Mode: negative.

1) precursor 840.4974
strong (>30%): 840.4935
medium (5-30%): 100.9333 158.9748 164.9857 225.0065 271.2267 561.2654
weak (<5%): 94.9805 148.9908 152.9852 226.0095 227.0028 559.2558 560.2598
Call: Unassigned. Eluted at 5.5 min. Collision energy 30.

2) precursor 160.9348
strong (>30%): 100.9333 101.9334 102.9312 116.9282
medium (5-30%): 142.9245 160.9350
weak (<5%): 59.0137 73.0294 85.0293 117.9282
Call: Reads as inorganic or metal-containing ion. (p = 0.80) The spectrum may be mixed. Eluted at 5.9 min. Collision energy 30.

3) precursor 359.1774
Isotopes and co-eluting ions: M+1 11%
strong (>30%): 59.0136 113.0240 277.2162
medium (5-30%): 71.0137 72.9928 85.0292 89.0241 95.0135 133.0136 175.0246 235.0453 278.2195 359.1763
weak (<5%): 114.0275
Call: By mass alone: 113.0240 C5H5O3-, 95.0135 C5H3O2-, 89.0241 C3H5O3-, 85.0292 C4H5O2-, 72.9928 C2HO3-, 71.0137 C3H3O2-, 59.0136 C2H3O2-. Eluted at 5.9 min. Collision energy 30.

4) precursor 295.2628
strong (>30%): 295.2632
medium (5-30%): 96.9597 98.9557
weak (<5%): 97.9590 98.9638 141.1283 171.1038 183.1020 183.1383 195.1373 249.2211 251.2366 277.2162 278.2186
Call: Ion C19H35O2-, likely [M-H]- of C19H36O2; structure open. The spectrum may be mixed. Eluted at 5.6 min. Collision energy 30.

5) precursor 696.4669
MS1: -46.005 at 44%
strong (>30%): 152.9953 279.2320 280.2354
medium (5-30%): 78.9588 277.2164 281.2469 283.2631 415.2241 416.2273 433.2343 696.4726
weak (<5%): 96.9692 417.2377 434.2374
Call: The ion is C39H68O8P-. Class: Glycerophospholipids. What was isolated is the M+1 isotope of that ion. (p = 0.97). Eluted at 5.8 min. Collision energy 30.

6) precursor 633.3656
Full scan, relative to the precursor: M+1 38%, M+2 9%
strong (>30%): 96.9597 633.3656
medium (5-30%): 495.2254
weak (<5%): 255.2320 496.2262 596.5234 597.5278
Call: Candidate ion formulas, none certain: C32H57O10S-, score 0.84. Assuming C32H57O10S-: assigned ions: 495.2254 C22H39O10S-, 96.9597 HO4S-. Eluted at 5.6 min. Collision energy 30.

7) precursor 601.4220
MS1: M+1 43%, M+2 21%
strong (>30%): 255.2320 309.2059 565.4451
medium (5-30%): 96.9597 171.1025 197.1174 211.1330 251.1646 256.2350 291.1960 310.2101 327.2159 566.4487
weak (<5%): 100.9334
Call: Losses from the precursor: HCl to 565.4451. By mass alone: 171.1025 C9H15O3-. Eluted at 5.6 min. Collision energy 30.

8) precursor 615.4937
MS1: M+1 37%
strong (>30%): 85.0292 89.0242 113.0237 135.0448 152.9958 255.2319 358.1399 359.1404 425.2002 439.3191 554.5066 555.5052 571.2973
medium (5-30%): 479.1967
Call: By mass alone: 113.0237 C5H5O3-, 89.0242 C3H5O3-, 85.0292 C4H5O2-. Eluted at 5.9 min. Collision energy 30.

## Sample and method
Organism or sample type: Medicago sativa (alfalfa silage)
Mass spectrometer: Thermo Orbitrap Exploris 120
Preparation in this study: Freeze-dried silage extracted with methanol:acetonitrile:water (2:2:1) with internal standards, sonicated. Kinetex C18 UPLC, Orbitrap Exploris 120, positive and negative ESI, data-dependent MS/MS.
Material: alfalfa silage
Treatment: no inoculation (water spray control)
Method: negative mode
Sample: sample source: CK Silage; factor: No inoculation
Data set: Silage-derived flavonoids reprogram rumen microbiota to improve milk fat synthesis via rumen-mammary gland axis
